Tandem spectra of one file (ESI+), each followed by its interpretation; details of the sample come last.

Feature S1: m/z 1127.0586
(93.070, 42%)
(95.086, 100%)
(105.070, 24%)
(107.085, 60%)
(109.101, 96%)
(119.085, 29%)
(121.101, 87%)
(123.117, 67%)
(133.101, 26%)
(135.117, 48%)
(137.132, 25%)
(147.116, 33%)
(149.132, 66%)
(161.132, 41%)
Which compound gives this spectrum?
Ion formula probably C80H136NO+. Estimated probability 0.62. Retention 73.4 min.
Possible structures for C80H132O [M+NH4]+ (probability): Dolichol-16, CC(C)=CCCC(C)=CCCC(C)=CCCC(C)=CCCC(C)=CCCC(C)=CCCC(C)=CCCC(C)=CCCC(C)=CCCC(C)=CCCC(C)=CCCC(C)=CCCC(C)=CCCC(C)=CCCC(C)=CCCC(C)CCO, p=0.29 | none of these, p=0.71
Peak assignments: 161.132 = C12H17+ | 149.132 = C11H17+ | 147.116 = C11H15+ | 137.132 = C10H17+ | 135.117 = C10H15+ | 133.101 = C10H13+ | 123.117 = C9H15+ | 121.101 = C9H13+ | 119.085 = C9H11+ | 109.101 = C8H13+ | 107.085 = C8H11+ | 105.070 = C8H9+ | 95.086 = C7H11+ | 93.070 = C7H9+

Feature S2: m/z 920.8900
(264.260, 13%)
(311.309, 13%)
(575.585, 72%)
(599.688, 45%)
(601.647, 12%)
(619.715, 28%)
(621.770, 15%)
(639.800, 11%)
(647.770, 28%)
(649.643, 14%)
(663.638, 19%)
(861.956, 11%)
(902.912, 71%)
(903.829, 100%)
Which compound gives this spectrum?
Ion formula probably C59H116NO5+. What was isolated is the M+2 isotope of that ion. Retention 73.5 min.

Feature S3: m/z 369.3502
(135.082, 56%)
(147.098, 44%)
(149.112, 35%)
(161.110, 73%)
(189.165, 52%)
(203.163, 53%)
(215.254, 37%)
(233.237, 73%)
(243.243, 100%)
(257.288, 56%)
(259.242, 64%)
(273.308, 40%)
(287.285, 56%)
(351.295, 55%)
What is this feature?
Composition C27H45+; not identified further. A better scan would help confirm this. Some main peaks are unassigned, so the spectrum may be mixed. Retention 74.6 min.

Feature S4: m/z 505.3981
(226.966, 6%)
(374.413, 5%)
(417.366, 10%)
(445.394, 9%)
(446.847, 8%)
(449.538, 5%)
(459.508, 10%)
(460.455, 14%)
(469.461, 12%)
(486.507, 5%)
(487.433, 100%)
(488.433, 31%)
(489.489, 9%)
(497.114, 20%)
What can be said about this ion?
Ion formula probably C30H53N2O4+. A better scan would help confirm this. Some main peaks are unassigned, so the spectrum may be mixed. Retention 75.8 min.

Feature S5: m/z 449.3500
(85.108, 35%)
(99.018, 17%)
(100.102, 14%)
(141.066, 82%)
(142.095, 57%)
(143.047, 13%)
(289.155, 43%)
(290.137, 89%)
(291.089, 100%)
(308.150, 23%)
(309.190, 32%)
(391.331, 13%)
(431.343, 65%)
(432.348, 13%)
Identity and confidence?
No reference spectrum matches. No confident formula. Low-mass fragments fit 141.066 C6H9N2O2+, 99.018 C3H3N2O2+. Retention 77.5 min.

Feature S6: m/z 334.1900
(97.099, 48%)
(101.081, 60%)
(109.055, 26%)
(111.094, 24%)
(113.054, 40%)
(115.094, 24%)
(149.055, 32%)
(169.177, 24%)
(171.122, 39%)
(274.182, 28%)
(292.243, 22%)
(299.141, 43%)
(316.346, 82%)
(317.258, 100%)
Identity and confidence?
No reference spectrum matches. No confident formula. Retention 79.9 min.

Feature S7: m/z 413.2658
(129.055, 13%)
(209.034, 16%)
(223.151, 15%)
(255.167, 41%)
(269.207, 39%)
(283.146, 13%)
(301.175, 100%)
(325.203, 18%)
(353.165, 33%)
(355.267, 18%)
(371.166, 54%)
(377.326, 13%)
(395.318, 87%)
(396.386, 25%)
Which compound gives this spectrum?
Ion formula probably C24H38NaO4+. Retention 81.6 min.

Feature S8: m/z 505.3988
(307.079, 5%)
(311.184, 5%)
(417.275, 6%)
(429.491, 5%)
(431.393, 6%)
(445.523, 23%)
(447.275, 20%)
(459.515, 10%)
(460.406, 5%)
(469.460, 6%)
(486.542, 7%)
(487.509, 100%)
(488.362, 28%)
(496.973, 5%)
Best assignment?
Ion formula probably C30H53N2O4+. A better scan would help confirm this. Some main peaks are unassigned, so the spectrum may be mixed. Retention 82.3 min.

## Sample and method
Source: Mus musculus
Acquired on: LTQ Orbitrap Velos
This injection: method: lipidomics LC-MS/MS positive mode, LTQ Orbitrap Velos; time: 4 days; material: lung
Study: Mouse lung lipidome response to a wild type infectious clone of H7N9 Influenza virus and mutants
